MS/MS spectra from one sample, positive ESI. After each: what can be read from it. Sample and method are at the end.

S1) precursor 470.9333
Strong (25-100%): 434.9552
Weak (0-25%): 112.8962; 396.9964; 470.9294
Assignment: Reads as inorganic or metal-containing ion. Estimated probability 0.80. tR 48 s.

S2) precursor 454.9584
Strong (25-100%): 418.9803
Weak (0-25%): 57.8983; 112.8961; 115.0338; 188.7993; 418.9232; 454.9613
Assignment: Reads as inorganic or metal-containing ion. A better scan would help confirm this. Estimated probability 0.77. tR 49 s.

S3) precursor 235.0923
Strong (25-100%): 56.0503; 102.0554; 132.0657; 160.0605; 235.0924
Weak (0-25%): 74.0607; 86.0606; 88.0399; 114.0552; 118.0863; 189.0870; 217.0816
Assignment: [M+H]+ of C8H14N2O6, probably Ethylenediaminetriacetic acid, O=C(O)CNCCN(CC(=O)O)CC(=O)O. Likely class: Carboxylic acids and derivatives. Estimated probability 0.71. tR 51 s.
Structure candidates for C8H14N2O6 [M+H]+, most likely first: 71% Ethylenediaminetriacetic acid, O=C(O)CNCCN(CC(=O)O)CC(=O)O | 29% something else
Fragment ions: 235.0924 precursor | 217.0816 C8H13N2O5+ (loss of H2O) | 189.0870 C7H13N2O4+ (loss of CH2O2) | 160.0605 C6H10NO4+ (*CCN(CC(=O)O)CC(=O)O) | 132.0657 C5H10NO3+ | 118.0863 C5H12NO2+ | 114.0552 C5H8NO2+ | 102.0554 C4H8NO2+ (*CCNCC(=O)O) | 88.0399 C3H6NO2+ | 86.0606 C4H8NO+ | 74.0607 C3H8NO+ | 56.0503 C3H6N+

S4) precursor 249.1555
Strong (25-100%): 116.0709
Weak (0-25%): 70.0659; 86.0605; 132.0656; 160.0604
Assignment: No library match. Ranked ion formulas (unconfirmed): C9H21N4O4+ (100% of fragment height). If right, neutral C9H20N4O4, [M+H]+. Under C9H21N4O4+: main product ions: 160.0604 C6H10NO4+, 132.0656 C5H10NO3+, 116.0709 C5H10NO2+, 86.0605 C4H8NO+, 70.0659 C4H8N+. tR 53 s.

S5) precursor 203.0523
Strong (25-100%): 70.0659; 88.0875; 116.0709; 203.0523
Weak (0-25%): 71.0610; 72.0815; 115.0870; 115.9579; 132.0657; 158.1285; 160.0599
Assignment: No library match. No confident formula. tR 53 s.

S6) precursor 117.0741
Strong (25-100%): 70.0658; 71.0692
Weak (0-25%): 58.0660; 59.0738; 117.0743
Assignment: Composition C5H10NO2+; not identified further. The selected precursor is its M+1 isotope peak. tR 54 s.

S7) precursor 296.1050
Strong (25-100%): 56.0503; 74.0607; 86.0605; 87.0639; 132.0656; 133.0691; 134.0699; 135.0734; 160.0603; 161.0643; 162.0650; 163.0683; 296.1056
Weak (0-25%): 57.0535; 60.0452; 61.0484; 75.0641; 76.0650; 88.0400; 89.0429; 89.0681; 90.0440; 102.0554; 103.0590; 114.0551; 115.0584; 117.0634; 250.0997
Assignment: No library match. No confident formula. tR 54 s.

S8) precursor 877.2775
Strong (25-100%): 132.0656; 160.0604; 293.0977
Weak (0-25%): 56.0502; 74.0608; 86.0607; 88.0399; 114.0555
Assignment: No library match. No confident formula. tR 55 s.

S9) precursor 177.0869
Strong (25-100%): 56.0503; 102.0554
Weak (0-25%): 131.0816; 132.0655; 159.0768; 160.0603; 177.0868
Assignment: [M+H]+ of C6H12N2O4, probably Ethylenediaminediacetic acid, O=C(O)CNCCNCC(=O)O. Likely class: Carboxylic acids and derivatives. Estimated probability 0.72. tR 56 s.
Structure candidates for C6H12N2O4 [M+H]+, most likely first: 72% Ethylenediaminediacetic acid, O=C(O)CNCCNCC(=O)O | 11% 2-[2-aminoethyl(carboxymethyl)amino]acetic acid, NCCN(CC(=O)O)CC(=O)O | 17% something else
Fragment ions: 177.0868 precursor | 160.0603 C6H10NO4+ (loss of NH3) | 159.0768 C6H11N2O3+ (loss of H2O) | 132.0655 C5H10NO3+ (loss of CH3NO) | 131.0816 C5H11N2O2+ (loss of CH2O2) | 102.0554 C4H8NO2+ (*CCNCC(=O)O) | 56.0503 C3H6N+

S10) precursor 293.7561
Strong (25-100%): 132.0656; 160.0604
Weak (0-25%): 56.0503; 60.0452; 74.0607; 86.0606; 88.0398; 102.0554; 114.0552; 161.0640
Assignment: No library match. No confident formula. tR 56 s.

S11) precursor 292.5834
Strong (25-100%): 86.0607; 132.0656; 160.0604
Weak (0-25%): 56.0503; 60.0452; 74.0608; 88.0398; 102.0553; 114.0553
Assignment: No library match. No confident formula. tR 56 s.

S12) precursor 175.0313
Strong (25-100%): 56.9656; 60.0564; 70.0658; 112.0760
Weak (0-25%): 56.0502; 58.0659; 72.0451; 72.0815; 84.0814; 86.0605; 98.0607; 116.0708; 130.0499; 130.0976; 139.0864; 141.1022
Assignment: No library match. No confident formula. tR 57 s.

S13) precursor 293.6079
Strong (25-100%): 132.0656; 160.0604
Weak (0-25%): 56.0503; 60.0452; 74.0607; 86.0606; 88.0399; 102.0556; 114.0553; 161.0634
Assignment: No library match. No confident formula. tR 58 s.

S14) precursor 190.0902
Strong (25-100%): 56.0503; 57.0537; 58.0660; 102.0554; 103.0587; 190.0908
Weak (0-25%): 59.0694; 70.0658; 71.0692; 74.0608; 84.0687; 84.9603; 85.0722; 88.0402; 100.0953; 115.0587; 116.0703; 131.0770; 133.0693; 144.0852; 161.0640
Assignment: Composition C7H13N2O4+; not identified further. Likely class: Carboxylic acids and derivatives. The selected precursor is its M+1 isotope peak. Estimated probability 0.98. tR 61 s.

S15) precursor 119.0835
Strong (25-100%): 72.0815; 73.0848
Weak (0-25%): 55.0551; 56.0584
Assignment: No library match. No confident formula. tR 62 s.

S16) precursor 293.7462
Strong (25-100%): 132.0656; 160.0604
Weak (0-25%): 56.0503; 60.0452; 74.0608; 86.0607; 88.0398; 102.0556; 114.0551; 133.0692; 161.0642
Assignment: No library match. No confident formula. tR 62 s.

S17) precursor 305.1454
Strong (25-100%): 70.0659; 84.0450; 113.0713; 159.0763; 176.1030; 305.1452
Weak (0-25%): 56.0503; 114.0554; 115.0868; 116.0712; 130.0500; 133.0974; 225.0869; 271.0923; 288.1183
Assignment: [M+H]+ of C11H20N4O6, probably gamma-glutamylcitrulline, NC(=O)NCCCC(NC(=O)CCC(N)C(=O)O)C(=O)O. Estimated probability 0.77. tR 64 s.
Structure candidates for C11H20N4O6 [M+H]+, most likely first: 77% gamma-glutamylcitrulline, NC(=O)NCCCC(NC(=O)CCC(N)C(=O)O)C(=O)O | 23% something else
Fragment ions: 305.1452 precursor | 225.0869 C10H13N2O4+ (loss of CH8N2O2) | 176.1030 C6H14N3O3+ (*NC(CCCNC(N)=O)C(=O)O) | 159.0763 C6H11N2O3+ (*C(CCCNC(N)=O)C(=O)O) | 133.0974 C5H13N2O2+ | 130.0500 C5H8NO3+ (*C(=O)CCC(N)C(=O)O) | 116.0712 C5H10NO2+ | 115.0868 C5H11N2O+ | 114.0554 C5H8NO2+ | 113.0713 C5H9N2O+ | 84.0450 C4H6NO+ | 70.0659 C4H8N+ | 56.0503 C3H6N+

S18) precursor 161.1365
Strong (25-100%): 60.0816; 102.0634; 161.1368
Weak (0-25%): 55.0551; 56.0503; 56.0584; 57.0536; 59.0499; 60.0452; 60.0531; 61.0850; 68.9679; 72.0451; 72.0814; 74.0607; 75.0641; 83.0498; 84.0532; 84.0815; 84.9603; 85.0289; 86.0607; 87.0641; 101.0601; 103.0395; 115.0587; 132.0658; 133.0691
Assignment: Composition C8H18NO2+; not identified further. The selected precursor is its M+1 isotope peak. Estimated probability 0.98. tR 66 s.

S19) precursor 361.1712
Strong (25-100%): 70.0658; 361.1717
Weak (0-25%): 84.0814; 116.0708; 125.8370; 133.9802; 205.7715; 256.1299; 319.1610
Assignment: C14H25N4O7+; most likely C14H24N4O7 as [M+H]+. No structure assigned. A better scan would help confirm this. Estimated probability 0.79. tR 68 s.
Structure candidates for C14H24N4O7 [M+H]+, most likely first: 14% CC(=O)NC(CCCN=C1NC(=O)C(CC(O)C(O)CO)N1)C(=O)O (in silico) | 86% something else
Fragment ions: 361.1717 precursor | 319.1610 C12H23N4O6+ (loss of C2H2O) | 256.1299 C11H18N3O4+ | 116.0708 C5H10NO2+ | 84.0814 C5H10N+ | 70.0658 C4H8N+

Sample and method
Species: Mus musculus
Mass spectrometer: Q Exactive
Preparation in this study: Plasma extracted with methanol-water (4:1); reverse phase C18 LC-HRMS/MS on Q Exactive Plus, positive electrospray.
Treatment: antibiotics
Strain: C57Bl/6j
Extract: methanol-water (4:1)
Health: healthy
Method: C18 positive, Q Exactive Plus
Material: blood plasma
Data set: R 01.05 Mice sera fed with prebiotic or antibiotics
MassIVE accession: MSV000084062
